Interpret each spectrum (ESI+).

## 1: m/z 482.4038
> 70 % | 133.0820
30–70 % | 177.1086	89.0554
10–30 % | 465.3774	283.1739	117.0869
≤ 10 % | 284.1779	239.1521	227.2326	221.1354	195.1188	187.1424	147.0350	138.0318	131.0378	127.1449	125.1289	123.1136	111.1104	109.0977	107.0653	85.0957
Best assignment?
Composition C25H56NO7+; not identified further. This scan alone may not settle the call. Some main peaks are unassigned, so the spectrum may be mixed. Retention 7.5 min.

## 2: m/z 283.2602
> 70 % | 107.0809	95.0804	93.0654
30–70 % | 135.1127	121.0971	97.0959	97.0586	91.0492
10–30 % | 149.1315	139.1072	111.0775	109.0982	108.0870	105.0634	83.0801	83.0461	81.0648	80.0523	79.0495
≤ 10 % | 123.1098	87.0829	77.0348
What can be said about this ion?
No confident formula. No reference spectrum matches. Retention 7.5 min.

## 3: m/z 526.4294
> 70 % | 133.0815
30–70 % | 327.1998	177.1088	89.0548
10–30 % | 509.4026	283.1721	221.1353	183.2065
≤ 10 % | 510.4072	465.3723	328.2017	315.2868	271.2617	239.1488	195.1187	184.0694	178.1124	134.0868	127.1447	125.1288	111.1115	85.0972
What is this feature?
Best ion formula, uncertain: C27H60NO8+. This scan alone may not settle the call. Some main peaks are unassigned, so the spectrum may be mixed. Retention 7.6 min.

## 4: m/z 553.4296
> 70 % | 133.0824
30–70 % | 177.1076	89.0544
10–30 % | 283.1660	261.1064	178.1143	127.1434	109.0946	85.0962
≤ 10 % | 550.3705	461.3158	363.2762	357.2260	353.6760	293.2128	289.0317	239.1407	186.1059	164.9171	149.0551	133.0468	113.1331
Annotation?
Best ion formula, uncertain: C29H61O9+. This scan alone may not settle the call. Some main peaks are unassigned, so the spectrum may be mixed. Retention 7.6 min.

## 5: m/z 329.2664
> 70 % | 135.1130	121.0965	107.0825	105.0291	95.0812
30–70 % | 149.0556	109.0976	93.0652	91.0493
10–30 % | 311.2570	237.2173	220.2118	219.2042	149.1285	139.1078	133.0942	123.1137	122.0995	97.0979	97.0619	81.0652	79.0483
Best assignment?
Mass differences fit H2O to 311.2570. By mass alone: 121.0965 C4H13N2O2+. No confident formula. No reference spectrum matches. Retention 7.6 min.

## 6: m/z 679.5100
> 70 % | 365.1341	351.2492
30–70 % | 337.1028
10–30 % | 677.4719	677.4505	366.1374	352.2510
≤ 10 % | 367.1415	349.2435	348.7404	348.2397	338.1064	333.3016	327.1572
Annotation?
Best ion formula, uncertain: C38H72NaO8+. Retention 7.6 min.

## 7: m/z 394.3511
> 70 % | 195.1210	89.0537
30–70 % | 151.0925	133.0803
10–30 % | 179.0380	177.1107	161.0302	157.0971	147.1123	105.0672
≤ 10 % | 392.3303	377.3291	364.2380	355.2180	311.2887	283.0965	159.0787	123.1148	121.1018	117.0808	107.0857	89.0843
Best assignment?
C21H48NO5+; most likely C21H44O5 as [M+NH4]+. No structure assigned. Some main peaks are unassigned, so the spectrum may be mixed. Retention 7.6 min.

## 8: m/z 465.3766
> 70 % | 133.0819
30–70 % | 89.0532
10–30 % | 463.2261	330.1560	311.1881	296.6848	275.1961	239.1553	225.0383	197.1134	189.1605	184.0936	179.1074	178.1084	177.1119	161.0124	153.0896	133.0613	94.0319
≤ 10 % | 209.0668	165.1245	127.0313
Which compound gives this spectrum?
Best ion formula, uncertain: C25H53O7+. Some main peaks are unassigned, so the spectrum may be mixed. Retention 7.7 min.

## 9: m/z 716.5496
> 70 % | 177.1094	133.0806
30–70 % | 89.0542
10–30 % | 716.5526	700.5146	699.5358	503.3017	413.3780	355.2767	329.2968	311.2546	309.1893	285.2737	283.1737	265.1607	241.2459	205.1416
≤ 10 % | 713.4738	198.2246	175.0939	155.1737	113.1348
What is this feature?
Best ion formula, uncertain: C36H78NO12+. This scan alone may not settle the call. Some main peaks are unassigned, so the spectrum may be mixed. Retention 7.8 min.

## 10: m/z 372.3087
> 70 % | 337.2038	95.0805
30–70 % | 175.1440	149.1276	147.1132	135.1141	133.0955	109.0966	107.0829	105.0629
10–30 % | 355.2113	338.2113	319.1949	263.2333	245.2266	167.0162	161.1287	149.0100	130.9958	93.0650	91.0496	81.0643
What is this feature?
Composition C21H42NO4+; not identified further. Some main peaks are unassigned, so the spectrum may be mixed. Retention 7.9 min.

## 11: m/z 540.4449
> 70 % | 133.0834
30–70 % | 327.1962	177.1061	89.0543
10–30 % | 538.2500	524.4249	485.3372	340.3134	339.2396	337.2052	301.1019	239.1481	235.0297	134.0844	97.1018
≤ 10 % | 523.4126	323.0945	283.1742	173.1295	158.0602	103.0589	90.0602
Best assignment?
C28H62NO8+; most likely C28H58O8 as [M+NH4]+. No structure assigned. Some main peaks are unassigned, so the spectrum may be mixed. Retention 7.9 min.

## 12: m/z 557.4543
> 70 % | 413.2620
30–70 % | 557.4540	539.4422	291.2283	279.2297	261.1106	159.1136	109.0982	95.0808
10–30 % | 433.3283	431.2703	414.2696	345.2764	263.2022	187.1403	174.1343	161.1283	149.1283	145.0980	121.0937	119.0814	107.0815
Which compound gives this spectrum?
Best ion formula, uncertain: C36H61O4+. Some main peaks are unassigned, so the spectrum may be mixed. Retention 8.1 min.

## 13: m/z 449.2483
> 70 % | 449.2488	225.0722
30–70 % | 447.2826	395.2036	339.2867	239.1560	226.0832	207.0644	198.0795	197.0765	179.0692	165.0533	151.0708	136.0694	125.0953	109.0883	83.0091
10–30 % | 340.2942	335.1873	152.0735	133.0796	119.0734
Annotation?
Best ion formula, uncertain: C23H38NaO7+. This ion alone may not settle the call. Retention 8.1 min.

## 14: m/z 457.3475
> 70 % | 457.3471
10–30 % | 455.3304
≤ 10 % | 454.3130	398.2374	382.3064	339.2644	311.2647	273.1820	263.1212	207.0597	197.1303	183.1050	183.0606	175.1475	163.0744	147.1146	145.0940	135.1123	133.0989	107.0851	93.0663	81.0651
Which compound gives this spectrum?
By mass alone: 135.1123 C5H15N2O2+, 107.0851 C8H11+. No confident formula. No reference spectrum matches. Retention 8.1 min.

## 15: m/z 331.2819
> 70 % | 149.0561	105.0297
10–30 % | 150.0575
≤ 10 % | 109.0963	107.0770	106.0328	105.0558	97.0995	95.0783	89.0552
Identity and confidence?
Composition C19H39O4+; not identified further. This scan alone may not settle the call. Some main peaks are unassigned, so the spectrum may be mixed. Retention 8.2 min.

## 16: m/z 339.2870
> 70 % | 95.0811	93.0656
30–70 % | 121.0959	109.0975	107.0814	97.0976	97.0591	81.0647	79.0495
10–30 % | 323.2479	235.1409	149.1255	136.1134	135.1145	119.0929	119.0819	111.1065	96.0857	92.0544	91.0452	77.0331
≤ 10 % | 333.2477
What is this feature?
Best ion formula, uncertain: C21H39O3+. This ion alone may not settle the call. Some main peaks are unassigned, so the spectrum may be mixed. Retention 8.3 min.

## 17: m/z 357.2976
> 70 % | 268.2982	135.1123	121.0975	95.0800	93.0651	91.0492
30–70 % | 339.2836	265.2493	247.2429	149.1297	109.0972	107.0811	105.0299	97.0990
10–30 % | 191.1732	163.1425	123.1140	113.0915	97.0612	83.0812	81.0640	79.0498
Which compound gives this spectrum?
Best ion formula, uncertain: C21H41O4+. Some main peaks are unassigned, so the spectrum may be mixed. Retention 8.3 min.

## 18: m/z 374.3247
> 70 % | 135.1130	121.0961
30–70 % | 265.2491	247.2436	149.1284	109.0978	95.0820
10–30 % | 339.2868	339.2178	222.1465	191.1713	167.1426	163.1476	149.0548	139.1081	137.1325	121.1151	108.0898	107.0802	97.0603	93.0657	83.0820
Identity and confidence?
Best ion formula, uncertain: C21H44NO4+. Some main peaks are unassigned, so the spectrum may be mixed. Retention 8.4 min.

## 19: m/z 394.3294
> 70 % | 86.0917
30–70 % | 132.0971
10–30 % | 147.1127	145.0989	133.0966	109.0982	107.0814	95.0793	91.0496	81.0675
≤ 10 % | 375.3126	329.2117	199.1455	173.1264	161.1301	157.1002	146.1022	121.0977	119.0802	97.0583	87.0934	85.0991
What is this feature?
Composition C24H44NO3+; not identified further. Some main peaks are unassigned, so the spectrum may be mixed. Retention 8.4 min.

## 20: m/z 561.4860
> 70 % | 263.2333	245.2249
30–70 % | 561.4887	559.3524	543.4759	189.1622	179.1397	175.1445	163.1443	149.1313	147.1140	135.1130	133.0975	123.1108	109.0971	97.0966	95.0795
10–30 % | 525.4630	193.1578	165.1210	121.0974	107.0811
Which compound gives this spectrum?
Best ion formula, uncertain: C36H65O4+. This scan alone may not settle the call. Some main peaks are unassigned, so the spectrum may be mixed. Retention 8.5 min.

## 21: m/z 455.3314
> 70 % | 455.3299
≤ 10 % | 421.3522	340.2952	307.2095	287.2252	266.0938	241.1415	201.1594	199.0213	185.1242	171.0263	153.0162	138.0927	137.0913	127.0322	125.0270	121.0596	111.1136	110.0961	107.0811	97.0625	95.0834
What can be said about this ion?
By mass alone: 110.0961 C7H12N+, 107.0811 C3H11N2O2+. No confident formula. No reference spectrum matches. Retention 8.5 min.

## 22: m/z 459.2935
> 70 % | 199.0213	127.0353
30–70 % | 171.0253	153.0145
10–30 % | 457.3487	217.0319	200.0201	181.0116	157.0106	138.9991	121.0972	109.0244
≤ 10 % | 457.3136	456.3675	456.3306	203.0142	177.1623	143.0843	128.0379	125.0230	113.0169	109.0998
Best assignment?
Composition C24H43O8+; not identified further. This scan alone may not settle the call. Some main peaks are unassigned, so the spectrum may be mixed. Retention 8.6 min.

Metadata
Species: Homo sapiens
MS platform: maXis
Study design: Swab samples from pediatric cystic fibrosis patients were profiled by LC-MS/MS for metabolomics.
Method: maXis LC-MS/MS
Clinical group: pediatric cystic fibrosis
Study: Pediatric CF samples
